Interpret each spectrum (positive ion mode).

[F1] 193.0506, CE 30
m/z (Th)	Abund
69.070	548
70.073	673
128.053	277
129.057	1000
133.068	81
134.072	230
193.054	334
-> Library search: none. Formula: undetermined. The spectrum may be mixed. It comes off at 1.1 min.

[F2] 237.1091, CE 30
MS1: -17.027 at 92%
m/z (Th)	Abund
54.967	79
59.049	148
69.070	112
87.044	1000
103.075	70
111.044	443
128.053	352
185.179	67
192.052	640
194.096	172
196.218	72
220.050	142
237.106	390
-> Ion formula C9H21N2OS2+; adduct and structure open. This ion alone may not settle the call. Some main peaks are unassigned, so the spectrum may be mixed. It comes off at 1.1 min.

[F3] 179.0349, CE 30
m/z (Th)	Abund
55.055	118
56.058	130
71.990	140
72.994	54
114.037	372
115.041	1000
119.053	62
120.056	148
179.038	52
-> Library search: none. Formula: undetermined. The spectrum may be mixed. It comes off at 1.1 min.

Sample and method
Organism: Arabidopsis thaliana
Mass spectrometer: Thermo Q Exactive HF hybrid Orbitrap
Method: HILIC amide, positive mode
Material: plant tissue
Title: Arabidopsis Nit1 knockout metabolomics
